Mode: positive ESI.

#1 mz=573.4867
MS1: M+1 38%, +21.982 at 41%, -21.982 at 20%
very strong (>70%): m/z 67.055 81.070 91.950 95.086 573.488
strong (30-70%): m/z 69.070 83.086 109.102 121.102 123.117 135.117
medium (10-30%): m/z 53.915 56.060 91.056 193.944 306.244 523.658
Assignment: Fragments with one fitting formula: 135.117 C10H15+, 123.117 C9H15+, 121.102 C9H13+, 109.102 C8H13+, 95.086 C7H11+, 83.086 C6H11+, 81.070 C6H9+, 69.070 C5H9+, 67.055 C5H7+. Observed at 19.0 min. Collision energy 27.5.

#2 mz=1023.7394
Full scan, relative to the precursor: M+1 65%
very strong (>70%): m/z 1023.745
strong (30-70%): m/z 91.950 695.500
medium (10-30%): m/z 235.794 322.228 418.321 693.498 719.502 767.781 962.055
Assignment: Ion formula C67H100NaO6+; adduct and structure open. Likely class: Glycerolipids. This ion alone may not settle the call. Observed at 19.0 min. Collision energy 27.5.
Peak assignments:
  1023.745: precursor
  693.498: C49H66NaO+

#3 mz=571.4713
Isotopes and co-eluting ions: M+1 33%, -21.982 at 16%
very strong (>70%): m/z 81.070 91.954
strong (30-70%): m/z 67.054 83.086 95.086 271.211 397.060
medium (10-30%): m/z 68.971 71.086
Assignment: Ion formula C37H63O4+; adduct and structure open. A better scan would help confirm this. Observed at 19.0 min. Collision energy 27.5.
Peak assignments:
  95.086: C7H11+
  83.086: C6H11+
  81.070: C6H9+
  71.086: C5H11+
  67.054: C5H7+

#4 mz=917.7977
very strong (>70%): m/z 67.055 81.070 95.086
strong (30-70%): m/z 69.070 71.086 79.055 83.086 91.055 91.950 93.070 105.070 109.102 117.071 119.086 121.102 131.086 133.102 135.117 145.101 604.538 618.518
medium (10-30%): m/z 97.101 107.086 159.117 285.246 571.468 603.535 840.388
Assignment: Best ion formula, uncertain: C57H106NO7+. The selected precursor is its M+1 isotope peak. The spectrum may be mixed. Observed at 19.0 min. Collision energy 27.5.

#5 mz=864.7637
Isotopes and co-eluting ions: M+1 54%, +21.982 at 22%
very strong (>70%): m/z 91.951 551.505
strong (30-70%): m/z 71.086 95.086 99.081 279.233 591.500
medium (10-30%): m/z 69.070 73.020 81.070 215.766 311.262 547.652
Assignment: Best ion formula, uncertain: C53H102NO7+. The call may need more than this one scan. Observed at 19.0 min. Collision energy 27.5.
Peak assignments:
  591.500: C37H67O5+
  551.505: C35H67O4+
  311.262: C22H33N+•
  279.233: C18H31O2+
  99.081: C6H11O+
  95.086: C7H11+
  81.070: C6H9+
  71.086: C5H11+
  69.070: C5H9+

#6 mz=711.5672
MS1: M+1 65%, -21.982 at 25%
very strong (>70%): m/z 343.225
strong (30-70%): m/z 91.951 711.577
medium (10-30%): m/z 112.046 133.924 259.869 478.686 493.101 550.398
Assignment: Best ion formula, uncertain: C47H76NaO3+. A better scan would help confirm this. Much of the strong signal is not assigned to this ion. Observed at 19.0 min. Collision energy 27.5.

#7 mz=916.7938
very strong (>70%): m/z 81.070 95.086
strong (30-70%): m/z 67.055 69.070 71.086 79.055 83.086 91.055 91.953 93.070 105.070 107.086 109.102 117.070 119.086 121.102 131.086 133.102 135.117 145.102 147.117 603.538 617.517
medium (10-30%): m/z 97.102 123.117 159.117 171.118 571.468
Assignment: Best ion formula, uncertain: C57H106NO7+. The spectrum may be mixed. Observed at 19.0 min. Collision energy 27.5.
Peak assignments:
  617.517: C39H69O5+
  603.538: C39H71O4+
  171.118: C13H15+
  159.117: C12H15+
  147.117: C11H15+
  145.102: C11H13+
  135.117: C10H15+
  133.102: C10H13+
  131.086: C10H11+
  123.117: C9H15+
  121.102: C9H13+
  119.086: C9H11+
  117.070: C9H9+
  109.102: C8H13+
  107.086: C8H11+
  105.070: C8H9+
  97.102: C7H13+
  95.086: C7H11+
  93.070: C7H9+
  91.055: C7H7+
  83.086: C6H11+
  81.070: C6H9+
  79.055: C6H7+
  71.086: C5H11+
  69.070: C5H9+
  67.055: C5H7+

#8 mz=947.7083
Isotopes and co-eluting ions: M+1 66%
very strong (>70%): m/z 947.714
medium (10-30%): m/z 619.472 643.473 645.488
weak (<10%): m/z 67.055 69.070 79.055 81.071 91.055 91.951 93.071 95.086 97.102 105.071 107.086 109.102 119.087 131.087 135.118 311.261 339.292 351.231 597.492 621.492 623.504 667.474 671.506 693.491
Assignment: Best ion formula, uncertain: C61H96NaO6+. Observed at 19.0 min. Collision energy 27.5.
Peak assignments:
  947.714: precursor
  339.292: C21H39O3+
  311.261: C19H35O3+
  135.118: C10H15+
  131.087: C10H11+
  119.087: C9H11+
  109.102: C8H13+
  107.086: C8H11+
  105.071: C8H9+
  97.102: C7H13+
  95.086: C7H11+
  93.071: C7H9+
  91.055: C7H7+
  81.071: C6H9+
  79.055: C6H7+
  69.070: C5H9+
  67.055: C5H7+

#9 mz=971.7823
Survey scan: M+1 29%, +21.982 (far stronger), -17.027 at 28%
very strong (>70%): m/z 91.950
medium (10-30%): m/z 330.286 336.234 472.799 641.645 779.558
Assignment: Best ion formula, uncertain: C62H103N2O6+. This ion alone may not settle the call. Much of the strong signal is not assigned to this ion. Observed at 19.0 min. Collision energy 27.5.

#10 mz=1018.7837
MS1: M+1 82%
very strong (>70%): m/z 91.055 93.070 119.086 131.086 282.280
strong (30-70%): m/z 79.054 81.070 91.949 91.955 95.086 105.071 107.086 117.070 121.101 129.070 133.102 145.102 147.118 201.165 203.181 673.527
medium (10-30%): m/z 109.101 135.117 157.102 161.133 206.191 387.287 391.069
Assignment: Ion formula C67H104NO6+; adduct and structure open. Likely class: Glycerolipids. A better scan would help confirm this. Observed at 19.0 min. Collision energy 27.5.
Peak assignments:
  282.280: C18H36NO+
  206.191: C14H24N+
  203.181: C15H23+
  201.165: C15H21+
  161.133: C12H17+
  157.102: C12H13+
  147.118: C11H15+
  145.102: C11H13+
  135.117: C10H15+
  133.102: C10H13+
  131.086: C10H11+
  129.070: C10H9+
  121.101: C9H13+
  119.086: C9H11+
  117.070: C9H9+
  109.101: C8H13+
  107.086: C8H11+
  105.071: C8H9+
  95.086: C7H11+
  93.070: C7H9+
  91.055: C7H7+
  81.070: C6H9+
  79.054: C6H7+

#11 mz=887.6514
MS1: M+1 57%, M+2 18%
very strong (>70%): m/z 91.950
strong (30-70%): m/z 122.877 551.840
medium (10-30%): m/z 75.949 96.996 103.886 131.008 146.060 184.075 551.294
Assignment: Ion formula C55H92KO6+; adduct and structure open. This ion alone may not settle the call. Much of the strong signal is not assigned to this ion. Observed at 19.0 min. Collision energy 27.5.

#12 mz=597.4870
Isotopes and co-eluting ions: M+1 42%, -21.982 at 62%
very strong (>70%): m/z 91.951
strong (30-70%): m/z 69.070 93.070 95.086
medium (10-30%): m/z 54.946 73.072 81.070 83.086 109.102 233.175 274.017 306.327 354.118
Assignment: Fragments with one fitting formula: 109.102 C8H13+, 95.086 C7H11+, 93.070 C7H9+, 83.086 C6H11+, 81.070 C6H9+, 69.070 C5H9+. Observed at 19.0 min. Collision energy 27.5.

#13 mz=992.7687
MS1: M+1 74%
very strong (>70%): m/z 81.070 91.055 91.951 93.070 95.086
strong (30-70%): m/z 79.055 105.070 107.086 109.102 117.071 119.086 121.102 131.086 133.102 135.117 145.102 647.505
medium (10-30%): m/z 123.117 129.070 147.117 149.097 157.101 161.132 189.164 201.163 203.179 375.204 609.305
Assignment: Ion formula C65H102NO6+; adduct and structure open. Likely class: Glycerolipids. Observed at 19.0 min. Collision energy 27.5.
Peak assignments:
  647.505: C43H67O4+
  375.204: C21H29NO5+•
  203.179: C15H23+
  201.163: C15H21+
  189.164: C14H21+
  161.132: C12H17+
  157.101: C12H13+
  149.097: C10H13O+
  147.117: C11H15+
  145.102: C11H13+
  135.117: C10H15+
  133.102: C10H13+
  131.086: C10H11+
  129.070: C10H9+
  123.117: C9H15+
  121.102: C9H13+
  119.086: C9H11+
  117.071: C9H9+
  109.102: C8H13+
  107.086: C8H11+
  105.070: C8H9+
  95.086: C7H11+
  93.070: C7H9+
  91.055: C7H7+
  81.070: C6H9+
  79.055: C6H7+

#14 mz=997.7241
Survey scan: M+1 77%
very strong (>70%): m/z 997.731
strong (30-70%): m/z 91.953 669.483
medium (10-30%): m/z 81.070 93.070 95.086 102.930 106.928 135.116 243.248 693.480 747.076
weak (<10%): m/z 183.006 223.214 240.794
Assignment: Ion formula C65H98NaO6+; adduct and structure open. A better scan would help confirm this. Observed at 19.0 min. Collision energy 27.5.

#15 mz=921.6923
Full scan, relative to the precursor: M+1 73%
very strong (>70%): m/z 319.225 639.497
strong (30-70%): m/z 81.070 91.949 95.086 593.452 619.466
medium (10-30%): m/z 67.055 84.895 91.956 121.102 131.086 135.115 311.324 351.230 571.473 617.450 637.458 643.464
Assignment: Best ion formula, uncertain: C59H94NaO6+. Observed at 19.0 min. Collision energy 27.5.
Peak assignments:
  637.458: C42H62NaO3+
  593.452: C37H62NaO4+
  351.230: C22H32NaO2+
  319.225: C18H32NaO3+
  131.086: C10H11+
  121.102: C9H13+
  95.086: C7H11+
  81.070: C6H9+
  67.055: C5H7+

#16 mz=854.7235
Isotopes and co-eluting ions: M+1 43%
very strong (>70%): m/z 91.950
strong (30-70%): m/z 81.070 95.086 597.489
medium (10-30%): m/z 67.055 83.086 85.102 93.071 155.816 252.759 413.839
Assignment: Best ion formula, uncertain: C54H96NO6+. Observed at 19.0 min. Collision energy 27.5.
Peak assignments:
  597.489: C39H65O4+
  95.086: C7H11+
  93.071: C7H9+
  85.102: C6H13+
  83.086: C6H11+
  81.070: C6H9+
  67.055: C5H7+

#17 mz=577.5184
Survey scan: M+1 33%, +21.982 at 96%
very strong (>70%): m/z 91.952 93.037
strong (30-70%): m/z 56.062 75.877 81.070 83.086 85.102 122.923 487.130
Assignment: Ion formula C37H69O4+; adduct and structure open. A better scan would help confirm this. Much of the strong signal is not assigned to this ion. Observed at 19.0 min. Collision energy 27.5.

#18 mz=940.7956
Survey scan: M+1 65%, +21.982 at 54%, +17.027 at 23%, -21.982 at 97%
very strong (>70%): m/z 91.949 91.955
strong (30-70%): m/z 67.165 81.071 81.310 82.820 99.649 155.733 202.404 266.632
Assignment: Best ion formula, uncertain: C59H106NO7+. Much of the strong signal is not assigned to this ion. Observed at 19.0 min. Collision energy 27.5.

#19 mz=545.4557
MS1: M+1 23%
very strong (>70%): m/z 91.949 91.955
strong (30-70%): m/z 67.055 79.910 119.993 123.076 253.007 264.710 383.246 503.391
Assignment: Best ion formula, uncertain: C33H62NaO4+. This ion alone may not settle the call. Much of the strong signal is not assigned to this ion. Observed at 19.0 min. Collision energy 27.5.

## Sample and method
Sample origin: Mus musculus
Acquired on: Thermo Q Exactive Orbitrap
Medium: control diet
Material: blood plasma
Treatment: dimethyl fumarate
This injection: chromatography: Reversed phase; Thermo Acclaim C30 (150 x 2.1mm,3um)
Data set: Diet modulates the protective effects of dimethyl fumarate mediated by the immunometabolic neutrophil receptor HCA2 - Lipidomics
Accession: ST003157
